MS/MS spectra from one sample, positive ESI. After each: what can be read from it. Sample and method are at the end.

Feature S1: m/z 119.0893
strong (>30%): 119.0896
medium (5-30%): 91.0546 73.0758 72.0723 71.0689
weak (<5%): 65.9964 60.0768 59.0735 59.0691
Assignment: Precursor loses C2H4O2 to 59.0691. Eluted at 351 s. CE 35.

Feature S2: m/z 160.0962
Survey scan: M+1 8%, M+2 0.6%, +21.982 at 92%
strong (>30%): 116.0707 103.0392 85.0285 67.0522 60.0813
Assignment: Ion C7H14NO3+, likely [M+H]+ of C7H13NO3; structure open. Eluted at 341 s. CE 35.
Fragment ions: 60.0813: C3H10N+; 85.0285: C4H5O2+ (loss of C3H9NO); 103.0392: C4H7O3+ (loss of C3H7N); 116.0707: C5H10NO2+ (loss of C2H4O)

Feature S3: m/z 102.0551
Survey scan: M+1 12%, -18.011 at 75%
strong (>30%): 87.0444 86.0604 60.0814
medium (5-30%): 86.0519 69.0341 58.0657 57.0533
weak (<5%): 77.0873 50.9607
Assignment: Ion formula probably C4H8NO2+. Eluted at 446 s. CE 35.

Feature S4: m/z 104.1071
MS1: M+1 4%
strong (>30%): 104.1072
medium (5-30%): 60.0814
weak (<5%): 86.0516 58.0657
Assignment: [M]+ of C5H14NO, probably Choline, C[N+](C)(C)CCO. Likely class: Organonitrogen compounds. A better scan would help confirm this. Eluted at 419 s. CE 35.
Fragment ions: 58.0657: C3H8N+ dimethyliminium; 60.0814: C3H10N+ protonated trimethylamine; 104.1072: C5H14NO+ precursor
Chance of each structure for C5H14NO [M]+: Choline, C[N+](C)(C)CCO, p=87%; other, p=13%

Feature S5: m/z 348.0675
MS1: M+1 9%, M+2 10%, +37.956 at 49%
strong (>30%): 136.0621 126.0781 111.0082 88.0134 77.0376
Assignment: The ion is C11H19KNO9+. This ion alone may not settle the call. Much of the strong signal is not assigned to this ion. Eluted at 370 s. CE 35.

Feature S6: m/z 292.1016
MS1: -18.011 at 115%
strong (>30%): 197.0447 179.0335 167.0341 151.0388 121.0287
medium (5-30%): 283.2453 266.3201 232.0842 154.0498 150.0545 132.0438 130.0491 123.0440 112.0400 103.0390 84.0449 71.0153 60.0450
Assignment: The ion is C11H18NO8+. Likely class: Organooxygen compounds. Eluted at 378 s. CE 35.
Fragment ions: 60.0450: C2H6NO+; 84.0449: C4H6NO+; 103.0390: C4H7O3+; 112.0400: C5H6NO2+; 121.0287: C7H5O2+; 123.0440: C7H7O2+; 130.0491: C5H8NO3+; 132.0438: C8H6NO+; 150.0545: C8H8NO2+; 151.0388: C8H7O3+; 154.0498: C7H8NO3+; 167.0341: C8H7O4+; 179.0335: C9H7O4+; 197.0447: C9H9O5+ (loss of C2H9NO3)
Chance of each structure: N-acetylneuraminate, CC(=O)NC1C(O)CC(O)(C(=O)O)OC1C(O)C(O)CO as [M+H-H2O]+, p=30%; 5-N-Acetyl-2-deoxy-2,3-didehydro-neuraminic acid, CC(=O)NC1C(O)C=C(C(=O)O)OC1C(O)C(O)CO as [M+H]+, p=9%; CC(=O)NC1C2CC(O)(OC1C(O)C(O)CO)C(=O)O2 as [M+H]+, p=4%; other, p=57%

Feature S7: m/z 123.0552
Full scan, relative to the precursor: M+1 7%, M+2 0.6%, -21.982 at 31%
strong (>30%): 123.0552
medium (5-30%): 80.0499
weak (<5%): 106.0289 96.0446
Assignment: Tentatively Nicotinamide, NC(=O)c1cccnc1 (C6H6N2O, [M+H]+). Likely class: Pyridines and derivatives. Eluted at 413 s. CE 35.
Fragment ions: 80.0499: C5H6N+ (loss of HNCO); 96.0446: C5H6NO+ (loss of HCN); 106.0289: C6H4NO+ (loss of NH3); 123.0552: C6H7N2O+ precursor
Chance of each structure for C6H6N2O [M+H]+: Nicotinamide, NC(=O)c1cccnc1, p=54%; other, p=46%

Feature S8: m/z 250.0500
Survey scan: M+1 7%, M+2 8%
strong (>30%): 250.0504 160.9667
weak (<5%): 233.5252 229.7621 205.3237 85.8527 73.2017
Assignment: The ion is C7H17KNO4S+. This ion alone may not settle the call. Eluted at 450 s. CE 35.
Fragment ions: 160.9667: C3H6KO3S+ (loss of C4H11NO); 250.0504: C7H17KNO4S+ precursor

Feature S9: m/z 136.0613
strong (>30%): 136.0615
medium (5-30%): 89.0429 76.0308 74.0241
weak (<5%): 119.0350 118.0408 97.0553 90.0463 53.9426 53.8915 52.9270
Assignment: Ion formula probably C5H6N5+. The spectrum may be mixed. Eluted at 443 s. CE 35.

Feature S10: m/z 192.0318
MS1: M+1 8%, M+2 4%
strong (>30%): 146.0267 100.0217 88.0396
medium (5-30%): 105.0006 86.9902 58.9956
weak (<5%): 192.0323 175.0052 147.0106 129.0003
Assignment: Tentatively 2-methyl-1,3-thiazolidine-2,4-dicarboxylic acid, CC1(C(=O)O)NC(C(=O)O)CS1 (C6H9NO4S, [M+H]+). Likely class: Carboxylic acids and derivatives. Eluted at 453 s. CE 35.
Fragment ions: 58.9956: C2H3S+; 86.9902: C3H3OS+; 88.0396: C3H6NO2+; 100.0217: C4H6NS+ (loss of C2H4O4); 105.0006: C3H5O2S+ (loss of C3H5NO2); 129.0003: C5H5O2S+ (loss of CH5NO2); 146.0267: C5H8NO2S+ (loss of CH2O2); 192.0323: C6H10NO4S+ precursor
Chance of each structure for C6H9NO4S [M+H]+: 2-methyl-1,3-thiazolidine-2,4-dicarboxylic acid, CC1(C(=O)O)NC(C(=O)O)CS1, p=50%; 2-(carboxymethyl)-1,3-thiazolidine-4-carboxylic acid, O=C(O)CC1NC(C(=O)O)CS1, p=8%; 2-methyl-1,3-thiazolidine-2,5-dicarboxylic acid, CC1(C(=O)O)NCC(C(=O)O)S1, p=5%; thiomorpholine-3,5-dicarboxylic acid, O=C(O)C1CSCC(C(=O)O)N1, p=4%; other, p=33%

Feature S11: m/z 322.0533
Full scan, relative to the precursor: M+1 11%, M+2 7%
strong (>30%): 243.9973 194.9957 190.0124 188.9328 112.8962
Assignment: Ion formula probably C10H13KN5O5+. This ion alone may not settle the call. Eluted at 347 s. CE 35.

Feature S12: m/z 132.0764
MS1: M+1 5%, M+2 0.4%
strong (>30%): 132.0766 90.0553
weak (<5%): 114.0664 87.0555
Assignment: [M+H]+ of C4H9N3O2, probably Creatine, CN(CC(=O)O)C(=N)N. Likely class: Carboxylic acids and derivatives. Eluted at 437 s. CE 35.
Fragment ions: 90.0553: C3H8NO2+ (loss of CH2N2); 132.0766: C4H10N3O2+ precursor
Chance of each structure for C4H9N3O2 [M+H]+: Creatine, CN(CC(=O)O)C(=N)N, p=85%; other, p=15%

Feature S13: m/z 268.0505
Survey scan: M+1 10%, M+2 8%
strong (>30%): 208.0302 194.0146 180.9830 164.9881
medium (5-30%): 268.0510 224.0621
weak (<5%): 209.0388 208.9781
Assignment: [M+K]+ of C9H15N3O2S, probably Ergothioneine, C[N+](C)(C)C(Cc1cnc([S-])[nH]1)C(=O)O. Likely class: Carboxylic acids and derivatives. This ion alone may not settle the call. Eluted at 425 s. CE 35.
Fragment ions: 164.9881: C5H6KN2S+; 180.9830: C5H6KN2OS+ (loss of C4H9NO); 194.0146: C6H9KN3S+ (loss of C3H6O2); 208.0302: C7H11KN3S+ (loss of C2H4O2); 208.9781: C6H6KN2O2S+ (loss of C3H9N); 224.0621: C8H15KN3S+ (loss of CO2); 268.0510: C9H15KN3O2S+ precursor

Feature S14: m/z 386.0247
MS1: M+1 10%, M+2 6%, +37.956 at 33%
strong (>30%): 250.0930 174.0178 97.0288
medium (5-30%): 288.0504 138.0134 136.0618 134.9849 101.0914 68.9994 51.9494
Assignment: The ion is C10H14KN5O7P+. Likely class: Purine nucleotides. Eluted at 403 s. CE 35.
Fragment ions: 97.0288: C5H5O2+; 136.0618: C5H6N5+

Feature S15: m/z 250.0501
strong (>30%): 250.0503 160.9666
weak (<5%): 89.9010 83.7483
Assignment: The ion is C7H17KNO4S+. This ion alone may not settle the call. Eluted at 376 s. CE 35.
Fragment ions: 160.9666: C3H6KO3S+ (loss of C4H11NO); 250.0503: C7H17KNO4S+ precursor

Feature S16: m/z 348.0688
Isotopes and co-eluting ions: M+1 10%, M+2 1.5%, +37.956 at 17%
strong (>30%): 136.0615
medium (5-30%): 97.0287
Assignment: Tentatively adenosine 5'-monophosphate, Nc1ncnc2c1ncn2C1OC(COP(=O)(O)O)C(O)C1O or a related isomer (C10H14N5O7P, [M+H]+). Eluted at 416 s. CE 35.
Fragment ions: 97.0287: C5H5O2+; 136.0615: C5H6N5+
Chance of each structure for C10H14N5O7P [M+H]+: adenosine 5'-monophosphate, Nc1ncnc2c1ncn2C1OC(COP(=O)(O)O)C(O)C1O, p=44%; 2'-Adenylic acid, Nc1ncnc2c1ncn2C1OC(CO)C(O)C1OP(=O)(O)O, p=11%; 7-(5-O-phosphono-ribofuranosyl)-7H-purin-2-amine, N=c1nc2ncn(C3OC(COP(=O)(O)O)C(O)C3O)c2c[nH]1, p=4%; 3'-AMP, Nc1ncnc2c1ncn2C1OC(CO)C(OP(=O)(O)O)C1O, p=3%; other, p=38%

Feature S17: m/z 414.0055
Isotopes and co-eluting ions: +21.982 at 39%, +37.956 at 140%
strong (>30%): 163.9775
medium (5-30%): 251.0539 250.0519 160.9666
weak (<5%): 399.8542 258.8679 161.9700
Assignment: Reads as inorganic or metal-containing ion. Eluted at 384 s. CE 35.

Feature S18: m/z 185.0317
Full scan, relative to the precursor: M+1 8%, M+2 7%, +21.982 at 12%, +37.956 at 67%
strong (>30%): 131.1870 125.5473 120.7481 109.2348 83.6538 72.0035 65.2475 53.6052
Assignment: The ion is C5H10KN2O3+. This ion alone may not settle the call. Much of the strong signal is not assigned to this ion. Eluted at 410 s. CE 35.

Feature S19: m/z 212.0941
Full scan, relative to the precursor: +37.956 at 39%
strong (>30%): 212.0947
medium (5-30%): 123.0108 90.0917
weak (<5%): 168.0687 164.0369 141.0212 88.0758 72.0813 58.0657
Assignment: The ion is C7H18NO4S+. Likely class: Organic sulfonic acids and derivatives. Eluted at 366 s. CE 35.
Fragment ions: 58.0657: C3H8N+; 72.0813: C4H10N+; 88.0758: C4H10NO+; 90.0917: C4H12NO+; 123.0108: C3H7O3S+ (loss of C4H11NO); 141.0212: C3H9O4S+ (loss of C4H9N); 164.0369: C5H10NO3S+ (loss of C2H8O); 168.0687: C5H14NO3S+ (loss of C2H4O); 212.0947: C7H18NO4S+ precursor
Chance of each structure for C7H17NO4S [M+H]+: C[N+](C)(CCO)CCCS(=O)(=O)[O-], p=30%; other, p=70%

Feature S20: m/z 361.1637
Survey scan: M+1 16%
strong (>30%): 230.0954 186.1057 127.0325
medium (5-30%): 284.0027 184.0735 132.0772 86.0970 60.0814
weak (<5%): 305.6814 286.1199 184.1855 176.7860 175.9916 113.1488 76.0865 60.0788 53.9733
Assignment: Fragments with one fitting formula: 86.0970 C5H12N+, 60.0814 C3H10N+. Eluted at 437 s. CE 35.

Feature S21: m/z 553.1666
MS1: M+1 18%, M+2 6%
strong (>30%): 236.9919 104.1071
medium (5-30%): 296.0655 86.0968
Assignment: Ion formula probably C16H40KN2O12P2+. This ion alone may not settle the call. Eluted at 431 s. CE 35.
Fragment ions: 86.0968: C5H12N+; 104.1071: C5H14NO+

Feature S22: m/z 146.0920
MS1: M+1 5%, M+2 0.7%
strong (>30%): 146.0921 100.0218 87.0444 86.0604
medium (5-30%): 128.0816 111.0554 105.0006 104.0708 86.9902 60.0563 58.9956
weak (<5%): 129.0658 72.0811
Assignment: Ion C5H12N3O2+, likely [M+H]+ of C5H11N3O2; structure open. Likely class: Carboxylic acids and derivatives. Eluted at 453 s. CE 35.
Fragment ions: 86.0604: C4H8NO+ (loss of CH4N2O); 87.0444: C4H7O2+ (loss of CH5N3); 104.0708: C4H10NO2+ (loss of CH2N2); 111.0554: C5H7N2O+ (loss of H2O + NH3); 128.0816: C5H10N3O+ (loss of H2O); 129.0658: C5H9N2O2+ (loss of NH3); 146.0921: C5H12N3O2+ precursor
Chance of each structure for C5H11N3O2 [M+H]+: 4-guanidinobutanoic acid, NC(N)=NCCCC(=O)O, p=30%; 4-(hydrazinylmethylideneamino)butanoic acid, NN=CNCCCC(=O)O, p=30%; other, p=40%

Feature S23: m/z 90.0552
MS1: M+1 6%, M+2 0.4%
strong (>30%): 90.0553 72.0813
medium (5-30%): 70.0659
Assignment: The ion is C3H8NO2+. Eluted at 416 s. CE 35.

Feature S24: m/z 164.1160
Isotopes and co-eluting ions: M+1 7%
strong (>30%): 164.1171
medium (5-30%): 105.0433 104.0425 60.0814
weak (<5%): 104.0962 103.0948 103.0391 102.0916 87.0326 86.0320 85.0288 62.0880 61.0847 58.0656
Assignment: Precursor loses C3H9N to 105.0433. Fragments with one fitting formula: 102.0916 C5H12NO+, 60.0814 C3H10N+. Eluted at 366 s. CE 35.

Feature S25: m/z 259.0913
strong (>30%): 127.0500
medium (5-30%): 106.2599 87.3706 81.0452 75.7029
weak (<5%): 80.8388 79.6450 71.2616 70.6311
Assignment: Ion C10H15N2O6+, likely [M+H]+ of C10H14N2O6; structure open. Eluted at 360 s. CE 35.
Fragment ions: 81.0452: C4H5N2+; 127.0500: C5H7N2O2+
Chance of each structure for C10H14N2O6 [M+H]+: Imidazoleacetic acid riboside, O=C(O)Cc1cn(C2OC(CO)C(O)C2O)cn1, p=45%; other, p=55%

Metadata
Species: Mus musculus
Instrument: Thermo Q Exactive Orbitrap
Study design: Atlas of fetal mouse metabolism during mid-to-late gestation in normal and diabetic (Akita) pregnancy using 13C-glucose infusion. Fetal tissues were harvested at several embryonic days and infusion time points. This dataset covers placenta samples from wild type and Akita dams.
Method: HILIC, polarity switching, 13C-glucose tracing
Material: placenta
Genotype: Akita (diabetic dam)
Sample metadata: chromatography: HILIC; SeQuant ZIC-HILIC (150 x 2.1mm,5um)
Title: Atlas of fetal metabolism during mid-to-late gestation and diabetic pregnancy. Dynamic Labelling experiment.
